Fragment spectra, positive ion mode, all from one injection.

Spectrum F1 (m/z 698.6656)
pk 56.0505 9 (C3H6N+)
pk 57.0708 14 (C4H9+)
pk 60.0453 100 (C2H6NO+)
pk 67.0551 12 (C5H7+)
pk 69.0708 15 (C5H9+)
pk 71.0864 13 (C5H11+)
pk 81.0707 12 (C6H9+)
pk 83.0864 12 (C6H11+)
pk 85.1020 4 (C6H13+)
pk 86.0609 17 (C4H8NO+)
pk 93.0704 5 (C7H9+)
pk 95.0862 20 (C7H11+)
pk 97.1018 16 (C7H13+)
pk 107.0860 5 (C8H11+)
pk 109.1017 11 (C8H13+)
pk 121.1016 11
pk 123.1176 4
pk 135.1170 3
pk 266.2845 17 (C18H36N+)
pk 268.2990 5
pk 278.2842 55 (C19H36N+)
pk 279.2632 5
pk 279.2928 17
pk 284.2946 6
pk 296.2950 77 (C19H38NO+)
pk 297.2993 23
pk 314.3053 16 (C19H40NO2+)
pk 417.4247 5
Call: Probably Cer 43:0;O4, C43H87NO5, as [M+H]+. Estimated probability 0.87. It comes off at 1251 s.

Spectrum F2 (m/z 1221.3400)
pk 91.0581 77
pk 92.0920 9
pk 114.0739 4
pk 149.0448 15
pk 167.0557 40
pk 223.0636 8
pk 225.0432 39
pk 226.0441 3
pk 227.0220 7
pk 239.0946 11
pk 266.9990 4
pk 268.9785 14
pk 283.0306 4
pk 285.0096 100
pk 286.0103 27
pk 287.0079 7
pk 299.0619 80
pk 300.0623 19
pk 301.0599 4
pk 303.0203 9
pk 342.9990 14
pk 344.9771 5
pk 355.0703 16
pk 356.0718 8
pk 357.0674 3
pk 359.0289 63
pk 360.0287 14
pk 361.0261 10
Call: Reads as siloxane background ion. Estimated probability 0.95. It comes off at 1245 s.

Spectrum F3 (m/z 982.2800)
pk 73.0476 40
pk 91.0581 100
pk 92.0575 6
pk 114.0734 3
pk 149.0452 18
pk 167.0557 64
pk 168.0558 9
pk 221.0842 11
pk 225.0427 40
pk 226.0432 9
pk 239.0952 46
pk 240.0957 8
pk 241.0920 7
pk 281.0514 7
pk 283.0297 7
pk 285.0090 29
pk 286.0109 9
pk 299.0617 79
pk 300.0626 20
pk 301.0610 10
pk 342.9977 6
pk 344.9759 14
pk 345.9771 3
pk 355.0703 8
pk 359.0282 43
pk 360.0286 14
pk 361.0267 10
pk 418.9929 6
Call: Reads as siloxane background ion. Estimated probability 0.95. It comes off at 1245 s.

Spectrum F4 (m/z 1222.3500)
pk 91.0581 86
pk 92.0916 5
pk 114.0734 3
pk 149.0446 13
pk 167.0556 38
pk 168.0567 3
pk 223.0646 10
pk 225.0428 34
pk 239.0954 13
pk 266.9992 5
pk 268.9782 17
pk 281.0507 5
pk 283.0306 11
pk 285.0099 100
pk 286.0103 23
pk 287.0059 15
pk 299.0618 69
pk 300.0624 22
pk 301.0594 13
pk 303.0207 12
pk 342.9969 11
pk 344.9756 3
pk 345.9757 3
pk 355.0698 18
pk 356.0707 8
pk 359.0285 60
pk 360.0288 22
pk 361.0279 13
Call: Reads as siloxane background ion. Estimated probability 0.95. It comes off at 1244 s.

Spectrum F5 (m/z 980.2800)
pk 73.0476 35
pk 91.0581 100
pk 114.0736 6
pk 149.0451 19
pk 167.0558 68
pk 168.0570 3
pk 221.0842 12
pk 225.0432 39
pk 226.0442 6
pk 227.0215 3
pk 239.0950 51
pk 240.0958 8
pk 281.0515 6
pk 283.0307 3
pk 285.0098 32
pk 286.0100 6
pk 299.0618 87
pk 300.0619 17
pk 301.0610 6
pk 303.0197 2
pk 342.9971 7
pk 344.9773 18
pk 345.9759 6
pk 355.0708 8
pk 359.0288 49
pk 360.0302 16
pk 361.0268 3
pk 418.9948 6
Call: Reads as siloxane background ion. Estimated probability 0.95. It comes off at 1249 s.

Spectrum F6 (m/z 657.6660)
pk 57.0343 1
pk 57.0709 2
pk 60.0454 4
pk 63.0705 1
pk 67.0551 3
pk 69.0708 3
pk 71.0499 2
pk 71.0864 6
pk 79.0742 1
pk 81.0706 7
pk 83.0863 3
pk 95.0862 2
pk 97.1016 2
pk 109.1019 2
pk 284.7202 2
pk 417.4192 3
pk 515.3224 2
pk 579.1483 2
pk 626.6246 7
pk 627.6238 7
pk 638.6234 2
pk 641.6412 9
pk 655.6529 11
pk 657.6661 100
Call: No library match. Formula: undetermined. Neutral losses: CH5N to 626.6246. Low-mass fragments fit 109.1019 C8H13+, 97.1016 C7H13+, 95.0862 C7H11+, 83.0863 C6H11+, 81.0706 C6H9+, 71.0864 C5H11+, 71.0499 C4H7O+, 69.0708 C5H9+, 67.0551 C5H7+, 57.0343 C3H5O+. It comes off at 1250 s.

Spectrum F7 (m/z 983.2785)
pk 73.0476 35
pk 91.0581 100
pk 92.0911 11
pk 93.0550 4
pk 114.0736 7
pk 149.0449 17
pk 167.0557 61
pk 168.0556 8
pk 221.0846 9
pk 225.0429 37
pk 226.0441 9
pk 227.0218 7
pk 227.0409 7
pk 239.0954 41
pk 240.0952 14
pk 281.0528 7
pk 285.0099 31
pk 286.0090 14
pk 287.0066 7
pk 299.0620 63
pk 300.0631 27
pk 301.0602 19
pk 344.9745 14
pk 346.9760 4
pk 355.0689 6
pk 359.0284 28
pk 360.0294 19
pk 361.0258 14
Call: Reads as siloxane background ion. Estimated probability 0.95. It comes off at 1250 s.

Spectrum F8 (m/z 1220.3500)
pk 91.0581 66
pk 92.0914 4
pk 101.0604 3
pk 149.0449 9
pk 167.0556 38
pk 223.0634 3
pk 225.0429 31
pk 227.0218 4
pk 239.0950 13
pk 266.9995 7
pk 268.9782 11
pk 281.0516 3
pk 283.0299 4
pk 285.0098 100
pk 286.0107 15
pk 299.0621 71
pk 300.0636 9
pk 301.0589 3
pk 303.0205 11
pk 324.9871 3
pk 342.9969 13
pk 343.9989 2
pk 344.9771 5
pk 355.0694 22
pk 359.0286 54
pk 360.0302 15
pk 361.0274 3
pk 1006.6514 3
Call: Reads as siloxane background ion. Estimated probability 0.95. It comes off at 1250 s.

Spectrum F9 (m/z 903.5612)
pk 69.0708 9 (C5H9+)
pk 73.0476 40
pk 81.0705 10 (C6H9+)
pk 91.0581 100
pk 95.0864 12 (C7H11+)
pk 149.0446 19 (C5H9O5+)
pk 167.0558 56 (C5H11O6+)
pk 184.0739 19 (C9H12O4+•)
pk 221.0846 12 (C15H11NO+•)
pk 225.0429 43 (C13H7NO3+•)
pk 239.0951 59 (C15H13NO2+•)
pk 285.0102 46
pk 299.0619 63
pk 344.9766 16
pk 355.0698 13 (C16H11N4O6+)
pk 359.0285 64
pk 465.2266 10 (C26H31N3O5+•)
pk 493.2578 10 (C28H35N3O5+•)
pk 503.2447 34
pk 504.2483 17
pk 521.2590 21
pk 537.2507 46 (C32H33N4O4+)
pk 538.2565 53 (C29H36N3O7+)
pk 539.2610 21
pk 547.2359 14 (C33H31N4O4+)
pk 565.2464 29 (C33H33N4O5+)
pk 566.2471 15
pk 567.2119 19
Call: Best ion formula, uncertain: C55H75N4O7+. Likely class: Tetrapyrroles and derivatives. This scan alone may not settle the call. Estimated probability 0.77. It comes off at 1250 s.

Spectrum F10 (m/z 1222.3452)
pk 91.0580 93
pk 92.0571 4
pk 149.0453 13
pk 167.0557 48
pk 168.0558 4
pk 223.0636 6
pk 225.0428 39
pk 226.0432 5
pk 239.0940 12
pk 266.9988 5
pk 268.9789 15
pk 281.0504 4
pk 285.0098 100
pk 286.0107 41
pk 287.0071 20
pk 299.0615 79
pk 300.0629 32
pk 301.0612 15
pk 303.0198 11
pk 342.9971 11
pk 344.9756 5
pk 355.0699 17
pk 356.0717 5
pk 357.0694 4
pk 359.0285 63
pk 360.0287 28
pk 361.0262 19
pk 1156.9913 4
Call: Reads as siloxane background ion. Estimated probability 0.95. It comes off at 1246 s.

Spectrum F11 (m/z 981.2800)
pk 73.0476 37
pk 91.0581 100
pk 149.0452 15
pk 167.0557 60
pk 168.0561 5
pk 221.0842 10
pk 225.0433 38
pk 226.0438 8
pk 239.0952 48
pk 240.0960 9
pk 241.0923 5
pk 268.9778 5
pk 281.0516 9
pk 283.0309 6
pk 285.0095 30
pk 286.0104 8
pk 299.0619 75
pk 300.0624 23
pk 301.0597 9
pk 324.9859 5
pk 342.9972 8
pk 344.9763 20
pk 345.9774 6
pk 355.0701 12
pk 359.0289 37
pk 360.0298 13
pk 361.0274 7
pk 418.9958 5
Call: Reads as siloxane background ion. Estimated probability 0.95. It comes off at 1249 s.

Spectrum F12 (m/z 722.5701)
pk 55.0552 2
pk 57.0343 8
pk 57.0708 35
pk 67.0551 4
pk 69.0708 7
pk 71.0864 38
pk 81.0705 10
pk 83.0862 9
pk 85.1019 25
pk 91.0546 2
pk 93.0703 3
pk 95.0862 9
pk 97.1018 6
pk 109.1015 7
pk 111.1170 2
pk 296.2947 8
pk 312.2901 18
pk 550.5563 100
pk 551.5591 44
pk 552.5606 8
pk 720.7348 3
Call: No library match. Formula candidates: C39H81NO8P+ (83% of fragment height). The first would be C39H80NO8P as [M+H]+. Assuming C39H81NO8P+: fragment formulas: 550.5563 C36H72NO2+, 312.2901 C19H38NO2+, 296.2947 C19H38NO+, 109.1015 C8H13+, 97.1018 C7H13+, 95.0862 C7H11+, 85.1019 C6H13+, 83.0862 C6H11+, 81.0705 C6H9+, 71.0864 C5H11+, 69.0708 C5H9+, 57.0708 C4H9+, 57.0343 C3H5O+. It comes off at 1252 s.

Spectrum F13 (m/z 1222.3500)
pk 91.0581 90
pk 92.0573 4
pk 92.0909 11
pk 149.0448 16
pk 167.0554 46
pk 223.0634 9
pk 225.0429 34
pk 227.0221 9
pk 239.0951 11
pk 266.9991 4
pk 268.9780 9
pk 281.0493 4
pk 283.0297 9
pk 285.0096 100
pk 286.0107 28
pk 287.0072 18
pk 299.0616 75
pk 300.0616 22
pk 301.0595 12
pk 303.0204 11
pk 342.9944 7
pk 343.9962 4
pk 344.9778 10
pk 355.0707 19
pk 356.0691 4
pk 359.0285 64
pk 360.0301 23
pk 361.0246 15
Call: Reads as siloxane background ion. Estimated probability 0.95. It comes off at 1252 s.

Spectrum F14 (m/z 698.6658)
pk 56.0505 4
pk 57.0708 16 (C4H9+)
pk 60.0453 100 (C2H6NO+)
pk 67.0552 10 (C5H7+)
pk 69.0708 9 (C5H9+)
pk 71.0863 14 (C5H11+)
pk 81.0705 14 (C6H9+)
pk 83.0864 17 (C6H11+)
pk 85.1020 8 (C6H13+)
pk 86.0606 14 (C4H8NO+)
pk 90.0555 4
pk 92.0919 4
pk 93.0705 7 (C7H9+)
pk 95.0861 15 (C7H11+)
pk 97.1019 14 (C7H13+)
pk 107.0860 4 (C8H11+)
pk 109.1018 10 (C8H13+)
pk 121.1017 8
pk 123.1171 7 (C9H15+)
pk 135.1172 4 (C10H15+)
pk 266.2844 10 (C18H36N+)
pk 278.2846 58 (C19H36N+)
pk 279.2679 13
pk 284.2941 11
pk 296.2951 90 (C19H38NO+)
pk 297.2980 15
pk 314.3054 26 (C19H40NO2+)
pk 315.3072 3
Call: Probably Cer 43:0;O4, C43H87NO5, as [M+H]+. Estimated probability 0.87. It comes off at 1249 s.

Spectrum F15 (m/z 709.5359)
pk 55.0552 3
pk 57.0343 13 (C3H5O+)
pk 57.0708 88 (C4H9+)
pk 60.0452 3
pk 67.0551 4
pk 69.0707 15 (C5H9+)
pk 71.0864 100 (C5H11+)
pk 72.0900 3
pk 75.0445 4
pk 81.0707 15 (C6H9+)
pk 83.0862 8 (C6H11+)
pk 85.1019 60 (C6H13+)
pk 95.0864 17 (C7H11+)
pk 97.1016 14 (C7H13+)
pk 109.1017 14 (C8H13+)
pk 119.0856 6 (C9H11+)
pk 145.1004 3
pk 161.1312 3
pk 353.3890 4
pk 356.8073 3
pk 536.5405 45
pk 537.5469 23
pk 706.7991 4
Call: Best ion formula, uncertain: C38H78O9P+. Estimated probability 0.52. It comes off at 1253 s.

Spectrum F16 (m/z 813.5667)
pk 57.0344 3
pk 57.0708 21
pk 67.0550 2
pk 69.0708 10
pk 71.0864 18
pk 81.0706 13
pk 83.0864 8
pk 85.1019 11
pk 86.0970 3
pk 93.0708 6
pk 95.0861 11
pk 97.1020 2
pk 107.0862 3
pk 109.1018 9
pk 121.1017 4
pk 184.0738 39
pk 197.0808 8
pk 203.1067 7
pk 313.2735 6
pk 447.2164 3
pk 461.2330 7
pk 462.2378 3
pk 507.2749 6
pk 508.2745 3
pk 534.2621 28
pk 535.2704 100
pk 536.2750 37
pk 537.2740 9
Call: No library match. Formula: undetermined. Low-mass fragments fit 109.1018 C8H13+, 95.0861 C7H11+, 93.0708 C7H9+, 85.1019 C6H13+, 83.0864 C6H11+, 81.0706 C6H9+, 71.0864 C5H11+, 69.0708 C5H9+, 57.0708 C4H9+. It comes off at 1249 s.

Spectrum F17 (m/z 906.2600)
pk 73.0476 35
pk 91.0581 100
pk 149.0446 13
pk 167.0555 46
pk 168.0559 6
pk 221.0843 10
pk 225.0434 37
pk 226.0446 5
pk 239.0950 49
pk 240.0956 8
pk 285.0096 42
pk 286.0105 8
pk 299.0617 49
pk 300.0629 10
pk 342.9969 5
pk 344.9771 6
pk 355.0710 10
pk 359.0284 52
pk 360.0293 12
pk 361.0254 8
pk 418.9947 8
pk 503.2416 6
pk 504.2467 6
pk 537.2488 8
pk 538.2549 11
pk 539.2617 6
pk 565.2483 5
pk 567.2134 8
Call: Reads as siloxane background ion. Estimated probability 0.95. It comes off at 1248 s.

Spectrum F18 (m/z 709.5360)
pk 53.0033 4 (C3HO+)
pk 57.0344 20 (C3H5O+)
pk 57.0708 100 (C4H9+)
pk 60.0453 4
pk 67.0553 5 (C5H7+)
pk 69.0708 19 (C5H9+)
pk 71.0864 92 (C5H11+)
pk 72.0900 4
pk 81.0706 15 (C6H9+)
pk 83.0864 6 (C6H11+)
pk 85.1019 71 (C6H13+)
pk 92.0914 7
pk 93.0707 3
pk 95.0863 14 (C7H11+)
pk 97.1020 12 (C7H13+)
pk 107.9728 3
pk 109.1014 13 (C8H13+)
pk 111.1172 4 (C8H15+)
pk 123.1176 4 (C9H15+)
pk 149.1332 6 (C11H17+)
pk 155.9449 3
pk 298.2744 7
pk 312.2883 4
pk 350.0578 3
pk 407.0634 3
pk 536.5412 56
pk 537.5413 28
pk 538.5492 3
Call: Best ion formula, uncertain: C38H78O9P+. Estimated probability 0.52. It comes off at 1244 s.

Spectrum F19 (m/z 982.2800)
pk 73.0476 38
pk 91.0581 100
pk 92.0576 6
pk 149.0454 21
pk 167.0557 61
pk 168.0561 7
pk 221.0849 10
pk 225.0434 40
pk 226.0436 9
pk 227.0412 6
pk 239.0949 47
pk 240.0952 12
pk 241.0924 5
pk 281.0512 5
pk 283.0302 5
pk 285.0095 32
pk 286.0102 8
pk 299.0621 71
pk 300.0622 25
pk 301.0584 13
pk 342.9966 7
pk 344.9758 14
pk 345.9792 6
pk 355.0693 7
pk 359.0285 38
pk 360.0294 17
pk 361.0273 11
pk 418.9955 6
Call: Reads as siloxane background ion. Estimated probability 0.95. It comes off at 1251 s.

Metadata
Sample origin: Theonella swinhoei
MS platform: Q Exactive
Preparation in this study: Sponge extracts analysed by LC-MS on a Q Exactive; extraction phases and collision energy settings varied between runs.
Extract: 3-phase extraction
Study: Theonella swinhoei (white chemotype)
